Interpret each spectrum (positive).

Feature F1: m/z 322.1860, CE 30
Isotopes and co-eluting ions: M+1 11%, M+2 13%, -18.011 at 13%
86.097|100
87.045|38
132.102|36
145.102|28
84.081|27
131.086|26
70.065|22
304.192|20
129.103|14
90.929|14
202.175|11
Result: Fragments with one fitting formula: 132.102 C6H14NO2+, 129.103 C6H13N2O+, 86.097 C5H12N+, 84.081 C5H10N+, 70.065 C4H8N+. Possible markers: 86.097 (leucine or isoleucine immonium), 84.081 (lysine or pipecolate immonium), 70.065 (proline immonium). RT = 8.3 min

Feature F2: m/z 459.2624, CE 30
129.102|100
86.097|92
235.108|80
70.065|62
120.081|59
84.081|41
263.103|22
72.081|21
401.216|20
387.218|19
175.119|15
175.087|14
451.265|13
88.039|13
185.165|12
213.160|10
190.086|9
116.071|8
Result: Fragments with one fitting formula: 129.102 C6H13N2O+, 120.081 C8H10N+, 116.071 C5H10NO2+, 88.039 C3H6NO2+, 86.097 C5H12N+, 84.081 C5H10N+, 72.081 C4H10N+, 70.065 C4H8N+. Possible markers: 120.081 (phenylalanine immonium), 86.097 (leucine or isoleucine immonium), 84.081 (lysine or pipecolate immonium). The spectrum may be mixed. RT = 8.4 min

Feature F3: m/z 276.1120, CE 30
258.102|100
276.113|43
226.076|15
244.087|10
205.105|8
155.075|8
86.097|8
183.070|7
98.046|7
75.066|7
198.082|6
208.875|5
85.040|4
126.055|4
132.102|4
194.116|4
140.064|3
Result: Reads as metal adduct ion. Confidence 0.51. RT = 8.4 min

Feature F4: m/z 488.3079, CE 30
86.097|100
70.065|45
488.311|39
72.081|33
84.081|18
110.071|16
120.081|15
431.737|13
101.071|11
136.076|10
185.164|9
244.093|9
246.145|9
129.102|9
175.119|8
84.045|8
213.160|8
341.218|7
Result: Tentative composition C22H42N5O7+. This spectrum alone may not be enough to confirm it. Confidence 0.82. The spectrum may be mixed. RT = 8.4 min.
Annotated peaks: 488.311 C22H42N5O7+ (precursor) | 341.218 C16H29N4O4+ | 246.145 C10H20N3O4+ | 244.093 C9H14N3O5+ | 213.160 C11H21N2O2+ | 175.119 C6H15N4O2+ | 136.076 C8H10NO+ | 129.102 C6H13N2O+ | 120.081 C8H10N+ | 110.071 C5H8N3+ | 101.071 C4H9N2O+ | 86.097 C5H12N+ | 84.081 C5H10N+ | 84.045 C4H6NO+ | 72.081 C4H10N+ | 70.065 C4H8N+

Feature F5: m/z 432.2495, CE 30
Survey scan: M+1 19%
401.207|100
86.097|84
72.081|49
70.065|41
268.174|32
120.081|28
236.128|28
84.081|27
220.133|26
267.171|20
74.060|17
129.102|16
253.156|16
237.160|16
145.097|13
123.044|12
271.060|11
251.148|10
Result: Tentative formulas, best first: C23H34N3O5+, score 0.73. If right, neutral C23H33N3O5, [M+H]+. If C23H34N3O5+: assigned ions: 401.207 C22H29N2O5+, 267.171 C14H23N2O3+, 253.156 C13H21N2O3+, 237.160 C13H21N2O2+, 236.128 C13H18NO3+, 220.133 C13H18NO2+, 145.097 C6H13N2O2+, 129.102 C6H13N2O+, 123.044 C7H7O2+, 120.081 C8H10N+, 86.097 C5H12N+, 84.081 C5H10N+, 74.060 C3H8NO+, 72.081 C4H10N+, 70.065 C4H8N+. Mass differences fit CH5N to 401.207. RT = 8.5 min

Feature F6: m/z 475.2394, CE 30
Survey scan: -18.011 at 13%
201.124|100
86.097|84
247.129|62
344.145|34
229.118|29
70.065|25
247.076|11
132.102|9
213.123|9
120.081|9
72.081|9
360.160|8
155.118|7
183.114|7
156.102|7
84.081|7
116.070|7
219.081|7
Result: Likely formula C20H34N4O9 ([M+H]+, ion C20H35N4O9+). Likely class: Polypeptides. A better scan would help confirm this. Confidence 0.92. RT = 8.5 min.
Annotated peaks: 344.145 C14H22N3O7+ | 247.129 C10H19N2O5+ | 247.076 C17H11O2+ | 229.118 C10H17N2O4+ | 219.081 C16H11O+ | 213.123 C10H17N2O3+ | 201.124 C9H17N2O3+ | 183.114 C9H15N2O2+ | 156.102 C8H14NO2+ | 155.118 C8H15N2O+ | 132.102 C6H14NO2+ | 120.081 C8H10N+ | 116.070 C5H10NO2+ | 86.097 C5H12N+ | 84.081 C5H10N+ | 72.081 C4H10N+ | 70.065 C4H8N+

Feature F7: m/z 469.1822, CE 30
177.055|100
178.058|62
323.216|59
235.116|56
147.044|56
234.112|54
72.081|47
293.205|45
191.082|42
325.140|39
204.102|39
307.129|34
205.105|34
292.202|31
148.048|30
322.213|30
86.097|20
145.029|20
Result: Tentative composition C21H29N2O10+. Another ion of the same compound would help confirm this. Confidence 0.77. The spectrum may be mixed. RT = 8.6 min.
Annotated peaks: 325.140 C15H21N2O6+ | 307.129 C15H19N2O5+ | 234.112 C13H16NO3+ | 204.102 C12H14NO2+ | 191.082 C10H11N2O2+ | 177.055 C10H9O3+ | 147.044 C9H7O2+ | 145.029 C9H5O2+ | 86.097 C5H12N+ | 72.081 C4H10N+

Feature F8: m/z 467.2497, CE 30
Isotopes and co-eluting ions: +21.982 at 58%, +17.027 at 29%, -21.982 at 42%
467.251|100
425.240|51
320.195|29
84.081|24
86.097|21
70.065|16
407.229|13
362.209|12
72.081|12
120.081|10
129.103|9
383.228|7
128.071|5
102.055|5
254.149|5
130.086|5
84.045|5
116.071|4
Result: Tentative composition C22H35N4O7+. This spectrum alone may not be enough to confirm it. Confidence 0.75. RT = 8.7 min.
Annotated peaks: 467.251 C22H35N4O7+ (precursor) | 425.240 C20H33N4O6+ (C2H2O lost) | 407.229 C20H31N4O5+ (C2H4O2 lost) | 383.228 C18H31N4O5+ (C4H4O2 lost) | 254.149 C12H20N3O3+ | 130.086 C6H12NO2+ | 129.103 C6H13N2O+ | 128.071 C6H10NO2+ | 120.081 C8H10N+ | 116.071 C5H10NO2+ | 102.055 C4H8NO2+ | 86.097 C5H12N+ | 84.081 C5H10N+ | 84.045 C4H6NO+ | 72.081 C4H10N+ | 70.065 C4H8N+
Ranked candidates for C22H34N4O7 [M+H]+: CC(C)CC(NC(=O)C(NC(=O)C(N)Cc1ccccc1)C(C)O)C(=O)NC(CO)C(=O)O (in silico) 8% | CCC(C)C(NC(=O)C(NC(=O)C(N)Cc1ccccc1)C(C)O)C(=O)NC(CO)C(=O)O (in silico) 3% | something else 89%

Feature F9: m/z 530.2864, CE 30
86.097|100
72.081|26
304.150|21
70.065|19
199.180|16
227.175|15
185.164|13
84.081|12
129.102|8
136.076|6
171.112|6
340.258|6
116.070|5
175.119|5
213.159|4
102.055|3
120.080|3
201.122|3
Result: Fragments with one fitting formula: 136.076 C8H10NO+, 129.102 C6H13N2O+, 116.070 C5H10NO2+, 86.097 C5H12N+, 84.081 C5H10N+, 72.081 C4H10N+, 70.065 C4H8N+. Possible markers: 86.097 (leucine or isoleucine immonium), 70.065 (proline immonium). The spectrum may be mixed. RT = 8.7 min

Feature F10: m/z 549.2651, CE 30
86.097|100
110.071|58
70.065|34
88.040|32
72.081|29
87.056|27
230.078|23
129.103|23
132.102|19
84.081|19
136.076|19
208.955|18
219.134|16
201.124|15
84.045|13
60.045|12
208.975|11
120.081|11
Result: Fragments with one fitting formula: 136.076 C8H10NO+, 132.102 C6H14NO2+, 129.103 C6H13N2O+, 120.081 C8H10N+, 110.071 C5H8N3+, 86.097 C5H12N+, 84.081 C5H10N+, 72.081 C4H10N+, 70.065 C4H8N+, 60.045 C2H6NO+. Possible markers: 136.076 (tyrosine immonium), 110.071 (histidine immonium), 86.097 (leucine or isoleucine immonium). The spectrum may be mixed. RT = 8.7 min

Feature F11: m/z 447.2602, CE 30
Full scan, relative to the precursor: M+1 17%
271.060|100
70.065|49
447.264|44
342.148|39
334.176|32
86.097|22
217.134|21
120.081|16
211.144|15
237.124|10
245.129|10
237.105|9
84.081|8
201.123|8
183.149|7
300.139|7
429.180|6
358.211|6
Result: Tentative composition C23H35N4O5+. Another ion of the same compound would help confirm this. Confidence 0.89. RT = 8.7 min.
Annotated peaks: 447.264 C23H35N4O5+ (precursor) | 334.176 C17H24N3O4+ | 300.139 C21H18NO+ | 245.129 C14H17N2O2+ | 237.124 C12H17N2O3+ | 217.134 C13H17N2O+ | 211.144 C11H19N2O2+ | 183.149 C10H19N2O+ | 120.081 C8H10N+ | 86.097 C5H12N+ | 84.081 C5H10N+ | 70.065 C4H8N+

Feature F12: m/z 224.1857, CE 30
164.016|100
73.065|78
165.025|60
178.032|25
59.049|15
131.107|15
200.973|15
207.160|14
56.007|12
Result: The ion is C10H26NO4+. A better scan would help confirm this. The spectrum may be mixed. RT = 8.8 min

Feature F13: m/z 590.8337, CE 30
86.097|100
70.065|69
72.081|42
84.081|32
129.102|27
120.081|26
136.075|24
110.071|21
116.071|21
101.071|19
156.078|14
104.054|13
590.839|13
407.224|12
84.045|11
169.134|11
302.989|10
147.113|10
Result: Fragments with one fitting formula: 169.134 C9H17N2O+, 147.113 C6H15N2O2+, 136.075 C8H10NO+, 129.102 C6H13N2O+, 120.081 C8H10N+, 116.071 C5H10NO2+, 101.071 C4H9N2O+, 86.097 C5H12N+, 84.081 C5H10N+, 84.045 C4H6NO+, 72.081 C4H10N+, 70.065 C4H8N+. Possible markers: 136.075 (tyrosine immonium), 120.081 (phenylalanine immonium), 86.097 (leucine or isoleucine immonium). The spectrum may be mixed. RT = 8.8 min

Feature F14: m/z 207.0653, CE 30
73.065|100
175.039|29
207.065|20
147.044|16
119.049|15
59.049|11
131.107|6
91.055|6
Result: The ion is C11H11O4+. The spectrum may be mixed. RT = 8.9 min

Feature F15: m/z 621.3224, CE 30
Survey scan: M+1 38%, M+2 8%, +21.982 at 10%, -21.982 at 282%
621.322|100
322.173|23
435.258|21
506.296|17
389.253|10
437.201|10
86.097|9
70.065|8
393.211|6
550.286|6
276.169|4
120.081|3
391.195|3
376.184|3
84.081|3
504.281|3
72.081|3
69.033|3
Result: Likely formula C27H46N6O9 ([M+Na]+, ion C27H46N6NaO9+). Likely class: Polypeptides. Confidence 0.87. RT = 8.9 min.
Annotated peaks: 621.322 C27H46N6NaO9+ (precursor) | 506.296 C23H41N5NaO6+ | 322.173 C14H25N3NaO4+ | 276.169 C13H23N3NaO2+ | 120.081 C8H10N+ | 86.097 C5H12N+ | 84.081 C5H10N+ | 72.081 C4H10N+ | 70.065 C4H8N+ | 69.033 C4H5O+

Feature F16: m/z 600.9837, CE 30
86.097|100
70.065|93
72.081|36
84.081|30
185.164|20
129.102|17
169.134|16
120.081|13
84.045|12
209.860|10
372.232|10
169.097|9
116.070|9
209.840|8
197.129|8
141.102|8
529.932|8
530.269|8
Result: Fragments with one fitting formula: 169.134 C9H17N2O+, 169.097 C8H13N2O2+, 141.102 C7H13N2O+, 129.102 C6H13N2O+, 120.081 C8H10N+, 116.070 C5H10NO2+, 86.097 C5H12N+, 84.081 C5H10N+, 84.045 C4H6NO+, 72.081 C4H10N+, 70.065 C4H8N+. Possible markers: 86.097 (leucine or isoleucine immonium), 84.081 (lysine or pipecolate immonium), 70.065 (proline immonium). The spectrum may be mixed. RT = 9.0 min

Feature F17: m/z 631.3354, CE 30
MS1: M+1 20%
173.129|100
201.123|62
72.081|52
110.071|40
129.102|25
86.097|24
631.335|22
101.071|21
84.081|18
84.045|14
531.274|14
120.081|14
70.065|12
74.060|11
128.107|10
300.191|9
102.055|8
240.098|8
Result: Fragments with one fitting formula: 173.129 C8H17N2O2+, 129.102 C6H13N2O+, 128.107 C7H14NO+, 120.081 C8H10N+, 110.071 C5H8N3+, 102.055 C4H8NO2+, 101.071 C4H9N2O+, 86.097 C5H12N+, 84.045 C4H6NO+, 74.060 C3H8NO+, 72.081 C4H10N+, 70.065 C4H8N+. Possible markers: 110.071 (histidine immonium), 86.097 (leucine or isoleucine immonium). RT = 9.0 min

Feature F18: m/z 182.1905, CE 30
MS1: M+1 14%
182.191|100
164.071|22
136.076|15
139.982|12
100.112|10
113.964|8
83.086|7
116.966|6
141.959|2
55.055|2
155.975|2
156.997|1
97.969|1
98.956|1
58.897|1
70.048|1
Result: The ion is C12H24N+. RT = 9.0 min

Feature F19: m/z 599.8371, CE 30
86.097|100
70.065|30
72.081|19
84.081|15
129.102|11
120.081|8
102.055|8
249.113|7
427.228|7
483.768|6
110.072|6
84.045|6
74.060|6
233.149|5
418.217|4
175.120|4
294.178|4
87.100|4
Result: Fragments with one fitting formula: 129.102 C6H13N2O+, 120.081 C8H10N+, 110.072 C5H8N3+, 102.055 C4H8NO2+, 86.097 C5H12N+, 84.081 C5H10N+, 74.060 C3H8NO+, 72.081 C4H10N+, 70.065 C4H8N+. Possible markers: 86.097 (leucine or isoleucine immonium), 84.081 (lysine or pipecolate immonium), 70.065 (proline immonium). The spectrum may be mixed. RT = 9.0 min

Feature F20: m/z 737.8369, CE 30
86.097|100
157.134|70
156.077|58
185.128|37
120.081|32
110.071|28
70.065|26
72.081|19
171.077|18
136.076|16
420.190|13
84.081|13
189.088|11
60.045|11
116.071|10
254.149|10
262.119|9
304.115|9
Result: Fragments with one fitting formula: 171.077 C7H11N2O3+, 157.134 C8H17N2O+, 156.077 C6H10N3O2+, 136.076 C8H10NO+, 120.081 C8H10N+, 116.071 C5H10NO2+, 110.071 C5H8N3+, 86.097 C5H12N+, 84.081 C5H10N+, 72.081 C4H10N+, 70.065 C4H8N+, 60.045 C2H6NO+. Possible markers: 136.076 (tyrosine immonium), 120.081 (phenylalanine immonium), 110.071 (histidine immonium). The spectrum may be mixed. RT = 9.1 min

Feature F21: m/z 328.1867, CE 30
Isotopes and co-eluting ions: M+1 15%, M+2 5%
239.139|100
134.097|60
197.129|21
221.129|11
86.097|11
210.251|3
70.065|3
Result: Tentative composition C15H26N3O5+. This spectrum alone may not be enough to confirm it. Confidence 0.75. RT = 9.1 min.
Annotated peaks: 239.139 C12H19N2O3+ (C3H7NO2 lost) | 221.129 C12H17N2O2+ | 197.129 C10H17N2O2+ | 134.097 C9H12N+ | 86.097 C5H12N+
Ranked candidates for C15H25N3O5 [M+H]+: CC(C)C(NC(=O)C1CC(O)CN1C(=O)C1CCCN1)C(=O)O (in silico) 14% | something else 86%

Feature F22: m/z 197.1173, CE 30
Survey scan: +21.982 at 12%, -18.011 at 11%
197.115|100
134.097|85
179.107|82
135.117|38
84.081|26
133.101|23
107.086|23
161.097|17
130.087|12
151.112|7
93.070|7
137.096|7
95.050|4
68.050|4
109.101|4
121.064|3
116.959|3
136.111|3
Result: Mass differences fit H2O to 179.107, 2 H2O to 161.097, CH2O2 + H2O to 133.101. Fragments with one fitting formula: 151.112 C10H15O+, 137.096 C9H13O+, 135.117 C10H15+, 134.097 C9H12N+, 133.101 C10H13+, 130.087 C6H12NO2+, 107.086 C8H11+, 93.070 C7H9+. RT = 9.1 min

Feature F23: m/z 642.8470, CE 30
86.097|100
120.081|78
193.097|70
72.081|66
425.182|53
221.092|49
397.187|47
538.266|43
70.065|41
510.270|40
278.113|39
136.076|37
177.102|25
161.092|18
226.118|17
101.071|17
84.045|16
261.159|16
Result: Fragments with one fitting formula: 161.092 C6H13N2O3+, 136.076 C8H10NO+, 120.081 C8H10N+, 101.071 C4H9N2O+, 86.097 C5H12N+, 84.045 C4H6NO+, 72.081 C4H10N+, 70.065 C4H8N+. Possible markers: 136.076 (tyrosine immonium), 120.081 (phenylalanine immonium), 86.097 (leucine or isoleucine immonium). The spectrum may be mixed. RT = 9.2 min

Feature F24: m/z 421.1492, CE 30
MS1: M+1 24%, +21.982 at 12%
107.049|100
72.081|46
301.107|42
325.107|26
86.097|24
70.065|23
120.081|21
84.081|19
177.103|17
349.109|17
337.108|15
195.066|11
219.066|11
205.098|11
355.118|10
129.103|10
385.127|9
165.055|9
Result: Fragments with one fitting formula: 120.081 C8H10N+, 107.049 C7H7O+, 72.081 C4H10N+, 70.065 C4H8N+. Possible markers: 120.081 (phenylalanine immonium), 70.065 (proline immonium). RT = 9.2 min

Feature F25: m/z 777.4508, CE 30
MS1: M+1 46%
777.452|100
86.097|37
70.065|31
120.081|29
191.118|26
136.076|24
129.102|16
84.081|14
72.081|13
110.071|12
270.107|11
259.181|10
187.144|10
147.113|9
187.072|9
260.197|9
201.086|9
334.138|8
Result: Fragments with one fitting formula: 147.113 C6H15N2O2+, 136.076 C8H10NO+, 129.102 C6H13N2O+, 120.081 C8H10N+, 110.071 C5H8N3+, 86.097 C5H12N+, 84.081 C5H10N+, 72.081 C4H10N+, 70.065 C4H8N+. Possible markers: 136.076 (tyrosine immonium), 120.081 (phenylalanine immonium), 110.071 (histidine immonium). RT = 9.3 min

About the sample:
MS platform: Thermo Q Exactive Orbitrap
Study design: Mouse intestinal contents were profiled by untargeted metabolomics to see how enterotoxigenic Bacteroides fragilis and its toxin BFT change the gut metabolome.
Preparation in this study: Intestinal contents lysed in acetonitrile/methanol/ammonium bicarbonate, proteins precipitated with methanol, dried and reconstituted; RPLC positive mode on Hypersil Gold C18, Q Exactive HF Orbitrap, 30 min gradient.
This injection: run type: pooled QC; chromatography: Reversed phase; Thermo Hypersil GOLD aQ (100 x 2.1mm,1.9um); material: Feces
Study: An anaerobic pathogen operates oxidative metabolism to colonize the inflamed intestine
